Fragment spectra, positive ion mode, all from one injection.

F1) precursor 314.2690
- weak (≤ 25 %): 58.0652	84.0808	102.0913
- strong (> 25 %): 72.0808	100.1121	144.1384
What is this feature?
Ion C18H36NO3+, likely [M+H]+ of C18H35NO3; structure open. Likely class: Organooxygen compounds.
Fragment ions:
- m/z 58.0652 C3H8N+
- m/z 72.0808 C4H10N+
- m/z 100.1121 C6H14N+
- m/z 144.1384 C8H18NO+
Ranked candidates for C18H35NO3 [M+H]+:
- CCCN(CC)CC1COC2(CCC(C(C)(C)CO)CC2)O1: 0.19
- CCCN(CC)CC1COC2(CCC(C(C)(C)C)C(O)C2)O1 (in silico): 0.08
- CCC[N+]([O-])(CC)CC1COC2(CCC(C(C)(C)C)CC2)O1: 0.04
- none of these: 0.69

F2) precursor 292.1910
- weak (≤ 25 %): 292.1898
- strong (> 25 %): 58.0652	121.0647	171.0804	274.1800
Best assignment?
Ion formula probably C17H26NO3+. Likely class: Phenol ethers.
Fragment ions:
- m/z 58.0652 C3H8N+
- m/z 121.0647 C8H9O+
- m/z 274.1800 C17H24NO2+
- m/z 292.1898 precursor
Ranked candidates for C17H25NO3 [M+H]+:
- COc1ccc(C(CN(C)C)C2(O)CCC(=O)CC2)cc1: 0.10
- COc1ccc(C(CN(C)C)C2(O)C=CCC(O)C2)cc1: 0.05
- COc1ccc(C(CN(C)C)C2(O)CCCCC2=O)cc1: 0.04
- none of these: 0.81

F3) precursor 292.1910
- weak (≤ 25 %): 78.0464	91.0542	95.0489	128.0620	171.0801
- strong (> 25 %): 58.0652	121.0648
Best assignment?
Ion formula probably C17H26NO3+. Likely class: Phenol ethers.
Fragment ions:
- m/z 58.0652 C3H8N+
- m/z 78.0464 C6H6+•
- m/z 91.0542 C7H7+
- m/z 95.0489 C6H7O+
- m/z 121.0648 C8H9O+
- m/z 128.0620 C10H8+•
Ranked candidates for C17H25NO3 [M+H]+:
- COc1ccc(C(CN(C)C)C2(O)CCC(=O)CC2)cc1: 0.10
- COc1ccc(C(CN(C)C)C2(O)C=CCC(O)C2)cc1: 0.05
- COc1ccc(C(CN(C)C)C2(O)CCCCC2=O)cc1: 0.04
- none of these: 0.81

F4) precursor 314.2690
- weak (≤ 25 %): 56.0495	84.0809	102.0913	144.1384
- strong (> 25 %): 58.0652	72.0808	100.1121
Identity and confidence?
Ion C18H36NO3+, likely [M+H]+ of C18H35NO3; structure open. Likely class: Organooxygen compounds.
Fragment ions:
- m/z 58.0652 C3H8N+
- m/z 72.0808 C4H10N+
- m/z 84.0809 C5H10N+
- m/z 100.1121 C6H14N+
- m/z 144.1384 C8H18NO+
Ranked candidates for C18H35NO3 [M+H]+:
- CCCN(CC)CC1COC2(CCC(C(C)(C)CO)CC2)O1: 0.19
- CCCN(CC)CC1COC2(CCC(C(C)(C)C)C(O)C2)O1 (in silico): 0.08
- CCC[N+]([O-])(CC)CC1COC2(CCC(C(C)(C)C)CC2)O1: 0.04
- none of these: 0.69

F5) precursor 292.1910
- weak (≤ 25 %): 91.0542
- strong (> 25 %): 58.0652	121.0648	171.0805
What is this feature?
Ion formula probably C17H26NO3+. Likely class: Phenol ethers.
Fragment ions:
- m/z 58.0652 C3H8N+
- m/z 121.0648 C8H9O+
Ranked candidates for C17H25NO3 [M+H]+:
- COc1ccc(C(CN(C)C)C2(O)CCC(=O)CC2)cc1: 0.10
- COc1ccc(C(CN(C)C)C2(O)C=CCC(O)C2)cc1: 0.05
- COc1ccc(C(CN(C)C)C2(O)CCCCC2=O)cc1: 0.04
- none of these: 0.81

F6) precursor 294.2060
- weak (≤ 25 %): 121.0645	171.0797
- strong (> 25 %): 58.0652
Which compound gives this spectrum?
Ion C17H28NO3+, likely [M+H]+ of C17H27NO3; structure open. Likely class: Phenol ethers.
Fragment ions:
- m/z 58.0652 C3H8N+
- m/z 121.0645 C8H9O+
Ranked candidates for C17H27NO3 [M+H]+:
- COc1ccc(C(CN(C)C)C2(O)CCCC(O)C2)cc1: 0.10
- Venlafaxine N-Oxide, COc1ccc(C(C[N+](C)(C)[O-])C2(O)CCCCC2)cc1: 0.06
- COc1ccc(C(CN(C)C)C2(O)CCC(O)CC2)cc1: 0.05
- CC1=C2CCC(C)(O)C2C2OC(=O)C(CN(C)C)C2CC1: 0.04
- COc1ccc(C(CN(C)C)C2(O)CCCCC2O)cc1 (in silico): 0.03
- none of these: 0.72

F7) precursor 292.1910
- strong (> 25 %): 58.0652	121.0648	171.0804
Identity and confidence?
Ion formula probably C17H26NO3+.
Fragment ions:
- m/z 58.0652 C3H8N+
- m/z 121.0648 C8H9O+
Ranked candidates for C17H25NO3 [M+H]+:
- eucatropine, CC1CC(OC(=O)C(O)c2ccccc2)CC(C)(C)N1C: 0.10
- none of these: 0.90

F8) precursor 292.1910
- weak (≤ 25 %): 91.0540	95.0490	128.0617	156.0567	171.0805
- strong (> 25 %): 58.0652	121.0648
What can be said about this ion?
Ion formula probably C17H26NO3+. Likely class: Phenol ethers.
Fragment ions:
- m/z 58.0652 C3H8N+
- m/z 91.0540 C7H7+
- m/z 121.0648 C8H9O+
Ranked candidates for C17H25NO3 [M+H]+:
- COc1ccc(C(CN(C)C)C2(O)CCC(=O)CC2)cc1: 0.10
- COc1ccc(C(CN(C)C)C2(O)C=CCC(O)C2)cc1: 0.05
- COc1ccc(C(CN(C)C)C2(O)CCCCC2=O)cc1: 0.04
- none of these: 0.81
